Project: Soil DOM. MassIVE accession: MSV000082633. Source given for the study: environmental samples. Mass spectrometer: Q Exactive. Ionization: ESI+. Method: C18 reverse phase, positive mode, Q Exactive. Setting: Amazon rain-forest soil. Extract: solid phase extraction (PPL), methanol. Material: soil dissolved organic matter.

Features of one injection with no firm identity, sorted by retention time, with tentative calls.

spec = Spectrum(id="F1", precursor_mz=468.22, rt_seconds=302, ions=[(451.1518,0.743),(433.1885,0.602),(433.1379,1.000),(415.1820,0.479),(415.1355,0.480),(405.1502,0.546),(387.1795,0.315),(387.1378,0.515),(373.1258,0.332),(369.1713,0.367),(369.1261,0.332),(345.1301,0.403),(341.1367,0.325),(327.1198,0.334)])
Formula: undetermined. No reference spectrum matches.

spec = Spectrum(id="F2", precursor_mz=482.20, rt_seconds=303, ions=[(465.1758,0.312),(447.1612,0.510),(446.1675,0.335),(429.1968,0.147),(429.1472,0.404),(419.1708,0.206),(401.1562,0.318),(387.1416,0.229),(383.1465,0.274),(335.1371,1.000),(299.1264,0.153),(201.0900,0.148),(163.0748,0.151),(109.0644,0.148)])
Low-mass fragments fit 109.0644 C7H9O+. Formula: undetermined. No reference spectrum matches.

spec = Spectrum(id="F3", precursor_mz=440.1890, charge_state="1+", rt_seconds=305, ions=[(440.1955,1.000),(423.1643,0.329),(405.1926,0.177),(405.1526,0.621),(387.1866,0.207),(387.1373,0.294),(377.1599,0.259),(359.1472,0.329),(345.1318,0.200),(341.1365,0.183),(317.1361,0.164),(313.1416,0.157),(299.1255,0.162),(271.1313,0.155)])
Formula: undetermined. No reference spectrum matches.

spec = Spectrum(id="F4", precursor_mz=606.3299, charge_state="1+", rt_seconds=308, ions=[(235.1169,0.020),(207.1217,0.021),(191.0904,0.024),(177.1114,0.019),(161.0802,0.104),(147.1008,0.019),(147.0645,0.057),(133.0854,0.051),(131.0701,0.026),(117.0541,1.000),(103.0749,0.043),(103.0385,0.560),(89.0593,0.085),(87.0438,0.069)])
Low-mass fragments fit 161.0802 C7H13O4+, 147.0645 C6H11O4+, 133.0854 C6H13O3+, 117.0541 C5H9O3+, 103.0385 C4H7O3+, 89.0593 C4H9O2+, 87.0438 C4H7O2+. Formula: undetermined. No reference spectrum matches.

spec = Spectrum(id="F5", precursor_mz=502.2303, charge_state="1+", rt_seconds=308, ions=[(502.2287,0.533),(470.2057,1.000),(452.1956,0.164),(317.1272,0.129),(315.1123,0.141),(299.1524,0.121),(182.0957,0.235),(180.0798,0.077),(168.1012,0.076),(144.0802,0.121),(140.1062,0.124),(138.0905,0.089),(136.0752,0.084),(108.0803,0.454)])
Low-mass fragments fit 168.1012 C9H14NO2+, 144.0802 C10H10N+, 140.1062 C8H14NO+, 138.0905 C8H12NO+, 136.0752 C8H10NO+, 108.0803 C7H10N+. Formula: undetermined. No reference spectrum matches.

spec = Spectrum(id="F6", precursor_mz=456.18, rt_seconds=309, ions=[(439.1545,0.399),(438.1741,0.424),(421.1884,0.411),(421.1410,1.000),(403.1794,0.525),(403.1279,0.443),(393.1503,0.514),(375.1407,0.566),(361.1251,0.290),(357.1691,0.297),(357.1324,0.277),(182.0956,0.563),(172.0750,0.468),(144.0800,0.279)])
Low-mass fragments fit 144.0800 C10H10N+. Formula: undetermined. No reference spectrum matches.

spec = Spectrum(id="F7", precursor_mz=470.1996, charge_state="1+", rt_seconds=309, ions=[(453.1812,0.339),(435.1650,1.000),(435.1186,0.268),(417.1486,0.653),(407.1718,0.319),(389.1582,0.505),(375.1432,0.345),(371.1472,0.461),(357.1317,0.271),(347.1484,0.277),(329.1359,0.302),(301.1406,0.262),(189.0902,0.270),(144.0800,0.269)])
Low-mass fragments fit 144.0800 C10H10N+. Formula: undetermined. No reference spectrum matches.

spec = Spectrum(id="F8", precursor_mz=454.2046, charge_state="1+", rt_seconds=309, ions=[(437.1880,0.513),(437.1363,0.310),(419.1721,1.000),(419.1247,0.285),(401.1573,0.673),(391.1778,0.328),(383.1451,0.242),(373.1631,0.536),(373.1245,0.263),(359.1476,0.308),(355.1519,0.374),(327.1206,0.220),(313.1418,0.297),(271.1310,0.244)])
Formula: undetermined. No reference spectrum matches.

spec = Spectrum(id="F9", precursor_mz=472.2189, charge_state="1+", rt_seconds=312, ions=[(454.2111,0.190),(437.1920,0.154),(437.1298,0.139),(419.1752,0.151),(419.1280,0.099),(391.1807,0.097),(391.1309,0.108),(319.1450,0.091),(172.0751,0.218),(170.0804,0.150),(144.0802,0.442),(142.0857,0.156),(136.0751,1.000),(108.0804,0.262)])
Low-mass fragments fit 170.0804 C8H12NO3+, 144.0802 C10H10N+, 142.0857 C7H12NO2+, 136.0751 C8H10NO+, 108.0804 C7H10N+. Often a marker: 136.0751 (tyrosine immonium); isomers are possible. Formula: undetermined. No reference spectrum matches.

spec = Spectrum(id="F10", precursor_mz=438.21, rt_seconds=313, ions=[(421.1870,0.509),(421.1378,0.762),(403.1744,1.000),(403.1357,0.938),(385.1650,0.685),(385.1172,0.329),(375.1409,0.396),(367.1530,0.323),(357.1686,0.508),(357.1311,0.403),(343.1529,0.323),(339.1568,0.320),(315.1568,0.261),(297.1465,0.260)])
Formula: undetermined. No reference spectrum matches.

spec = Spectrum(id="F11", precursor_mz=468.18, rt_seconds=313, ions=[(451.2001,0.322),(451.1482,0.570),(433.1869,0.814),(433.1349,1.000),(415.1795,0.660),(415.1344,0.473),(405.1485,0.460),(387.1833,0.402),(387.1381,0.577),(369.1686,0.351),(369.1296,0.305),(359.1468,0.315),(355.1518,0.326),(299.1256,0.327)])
Likely calcium adduct ion: CaC17H36N2O8S+.

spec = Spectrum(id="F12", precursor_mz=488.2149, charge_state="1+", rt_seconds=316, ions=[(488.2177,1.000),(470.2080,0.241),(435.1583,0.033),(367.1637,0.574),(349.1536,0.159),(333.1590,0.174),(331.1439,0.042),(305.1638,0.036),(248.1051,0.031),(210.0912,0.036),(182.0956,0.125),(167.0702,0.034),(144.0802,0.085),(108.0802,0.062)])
Low-mass fragments fit 144.0802 C10H10N+, 108.0802 C7H10N+. Formula: undetermined. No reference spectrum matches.

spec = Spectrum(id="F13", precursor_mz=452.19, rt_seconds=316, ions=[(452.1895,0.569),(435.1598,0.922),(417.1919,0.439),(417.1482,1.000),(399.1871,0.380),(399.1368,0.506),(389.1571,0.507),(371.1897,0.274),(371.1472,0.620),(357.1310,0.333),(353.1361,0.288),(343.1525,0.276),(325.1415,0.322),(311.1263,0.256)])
Formula: undetermined. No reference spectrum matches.

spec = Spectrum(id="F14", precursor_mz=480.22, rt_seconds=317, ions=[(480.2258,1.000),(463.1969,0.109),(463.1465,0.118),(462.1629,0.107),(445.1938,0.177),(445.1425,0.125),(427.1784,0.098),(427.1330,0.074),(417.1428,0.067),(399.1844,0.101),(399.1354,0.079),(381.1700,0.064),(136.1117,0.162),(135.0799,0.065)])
Low-mass fragments fit 136.1117 C9H14N+, 135.0799 C9H11O+. Formula: undetermined. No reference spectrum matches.

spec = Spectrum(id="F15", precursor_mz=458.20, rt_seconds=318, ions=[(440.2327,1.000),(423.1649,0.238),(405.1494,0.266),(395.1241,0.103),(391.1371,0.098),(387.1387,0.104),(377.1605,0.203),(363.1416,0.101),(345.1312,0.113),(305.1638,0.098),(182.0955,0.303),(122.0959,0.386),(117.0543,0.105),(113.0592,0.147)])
Low-mass fragments fit 122.0959 C8H12N+, 117.0543 C5H9O3+, 113.0592 C6H9O2+. Formula: undetermined. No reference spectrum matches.

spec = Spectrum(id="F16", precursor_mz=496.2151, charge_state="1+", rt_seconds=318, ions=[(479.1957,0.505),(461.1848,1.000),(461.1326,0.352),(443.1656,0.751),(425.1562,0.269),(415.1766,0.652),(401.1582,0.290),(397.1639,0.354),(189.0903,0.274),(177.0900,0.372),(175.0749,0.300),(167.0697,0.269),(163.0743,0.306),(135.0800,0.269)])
Low-mass fragments fit 167.0697 C9H11O3+, 135.0800 C9H11O+. Formula: undetermined. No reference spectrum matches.

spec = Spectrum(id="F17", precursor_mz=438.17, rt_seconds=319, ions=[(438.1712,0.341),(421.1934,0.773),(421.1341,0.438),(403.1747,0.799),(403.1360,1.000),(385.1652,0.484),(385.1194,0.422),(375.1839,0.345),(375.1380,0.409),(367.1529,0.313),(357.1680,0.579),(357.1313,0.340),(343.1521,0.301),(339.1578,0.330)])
Formula: undetermined. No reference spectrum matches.

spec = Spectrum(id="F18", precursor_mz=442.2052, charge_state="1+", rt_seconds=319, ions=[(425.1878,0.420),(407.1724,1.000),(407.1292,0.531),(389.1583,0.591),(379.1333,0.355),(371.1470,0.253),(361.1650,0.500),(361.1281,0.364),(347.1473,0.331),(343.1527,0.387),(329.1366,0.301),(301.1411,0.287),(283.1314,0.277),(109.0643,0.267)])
Low-mass fragments fit 109.0643 C7H9O+. Formula: undetermined. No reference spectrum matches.

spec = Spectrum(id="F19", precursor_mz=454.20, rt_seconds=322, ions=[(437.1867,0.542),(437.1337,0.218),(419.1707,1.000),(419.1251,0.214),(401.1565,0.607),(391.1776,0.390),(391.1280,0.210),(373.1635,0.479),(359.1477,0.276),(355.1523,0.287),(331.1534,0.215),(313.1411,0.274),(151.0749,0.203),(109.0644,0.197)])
Likely calcium adduct ion: CaC17H38N2O7S+.

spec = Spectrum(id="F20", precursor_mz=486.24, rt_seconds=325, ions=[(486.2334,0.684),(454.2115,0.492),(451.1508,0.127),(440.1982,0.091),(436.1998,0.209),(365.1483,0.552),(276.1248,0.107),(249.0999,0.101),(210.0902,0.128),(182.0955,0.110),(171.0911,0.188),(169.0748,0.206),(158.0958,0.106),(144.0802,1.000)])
Low-mass fragments fit 171.0911 C11H11N2+, 158.0958 C11H12N+, 144.0802 C10H10N+. Formula: undetermined. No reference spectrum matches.

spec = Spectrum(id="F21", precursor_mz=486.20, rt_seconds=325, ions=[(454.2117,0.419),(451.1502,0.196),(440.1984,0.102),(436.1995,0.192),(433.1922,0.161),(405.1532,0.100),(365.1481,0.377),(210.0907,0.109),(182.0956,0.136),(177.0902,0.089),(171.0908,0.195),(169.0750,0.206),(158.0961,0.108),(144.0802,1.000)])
Low-mass fragments fit 171.0908 C11H11N2+, 158.0961 C11H12N+, 144.0802 C10H10N+. Formula: undetermined. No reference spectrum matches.

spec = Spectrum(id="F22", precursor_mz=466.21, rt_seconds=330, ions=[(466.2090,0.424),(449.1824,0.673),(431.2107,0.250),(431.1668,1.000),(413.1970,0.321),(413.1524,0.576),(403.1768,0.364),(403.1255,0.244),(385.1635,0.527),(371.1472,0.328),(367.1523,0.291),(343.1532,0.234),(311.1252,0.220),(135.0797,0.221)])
Low-mass fragments fit 135.0797 C9H11O+. Formula: undetermined. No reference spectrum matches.

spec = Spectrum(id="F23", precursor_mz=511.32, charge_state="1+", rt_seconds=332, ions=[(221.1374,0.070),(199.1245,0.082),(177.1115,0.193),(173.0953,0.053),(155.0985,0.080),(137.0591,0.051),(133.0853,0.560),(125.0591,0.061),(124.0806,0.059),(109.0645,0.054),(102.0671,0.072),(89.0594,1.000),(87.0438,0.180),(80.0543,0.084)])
Low-mass fragments fit 137.0591 C8H9O2+, 133.0853 C6H13O3+, 125.0591 C7H9O2+, 109.0645 C7H9O+, 89.0594 C4H9O2+, 87.0438 C4H7O2+. Often a marker: 133.0853 (polyethylene glycol unit), 89.0594 (polyethylene glycol unit); isomers are possible. Formula: undetermined. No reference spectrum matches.

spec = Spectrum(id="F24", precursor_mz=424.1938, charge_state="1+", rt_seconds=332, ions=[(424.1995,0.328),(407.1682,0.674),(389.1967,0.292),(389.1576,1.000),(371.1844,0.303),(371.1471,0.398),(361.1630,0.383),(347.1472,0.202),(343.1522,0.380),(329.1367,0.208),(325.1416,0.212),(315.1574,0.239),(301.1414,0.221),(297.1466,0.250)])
Formula: undetermined. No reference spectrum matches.

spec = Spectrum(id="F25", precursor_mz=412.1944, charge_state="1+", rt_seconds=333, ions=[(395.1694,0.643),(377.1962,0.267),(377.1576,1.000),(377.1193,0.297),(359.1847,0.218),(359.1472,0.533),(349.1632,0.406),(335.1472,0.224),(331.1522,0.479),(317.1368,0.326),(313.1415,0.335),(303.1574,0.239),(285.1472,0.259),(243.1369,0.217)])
Formula: undetermined. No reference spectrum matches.

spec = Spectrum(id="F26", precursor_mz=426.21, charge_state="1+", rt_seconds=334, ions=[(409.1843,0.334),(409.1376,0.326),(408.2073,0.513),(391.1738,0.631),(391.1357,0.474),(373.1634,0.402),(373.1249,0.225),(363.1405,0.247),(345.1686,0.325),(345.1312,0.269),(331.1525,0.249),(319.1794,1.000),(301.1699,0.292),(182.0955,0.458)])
Formula: undetermined. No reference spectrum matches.

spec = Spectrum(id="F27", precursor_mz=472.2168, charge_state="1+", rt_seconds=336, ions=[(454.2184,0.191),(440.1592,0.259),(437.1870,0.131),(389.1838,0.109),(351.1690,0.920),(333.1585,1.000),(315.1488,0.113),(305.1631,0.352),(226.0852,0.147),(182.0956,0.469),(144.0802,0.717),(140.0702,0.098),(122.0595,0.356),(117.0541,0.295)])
Low-mass fragments fit 144.0802 C10H10N+, 140.0702 C7H10NO2+, 122.0595 C7H8NO+, 117.0541 C5H9O3+. Formula: undetermined. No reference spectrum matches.

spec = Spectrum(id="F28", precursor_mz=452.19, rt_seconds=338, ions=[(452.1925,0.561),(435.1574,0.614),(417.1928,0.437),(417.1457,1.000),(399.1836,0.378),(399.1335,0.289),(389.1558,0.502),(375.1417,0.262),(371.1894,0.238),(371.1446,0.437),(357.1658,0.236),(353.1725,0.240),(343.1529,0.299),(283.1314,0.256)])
Formula: undetermined. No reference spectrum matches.

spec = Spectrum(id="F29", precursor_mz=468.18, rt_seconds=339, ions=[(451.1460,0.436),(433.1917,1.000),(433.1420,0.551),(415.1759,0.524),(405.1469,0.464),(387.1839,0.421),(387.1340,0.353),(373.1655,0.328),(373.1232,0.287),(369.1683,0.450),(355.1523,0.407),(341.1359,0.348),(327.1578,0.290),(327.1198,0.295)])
Reads as metal adduct ion.
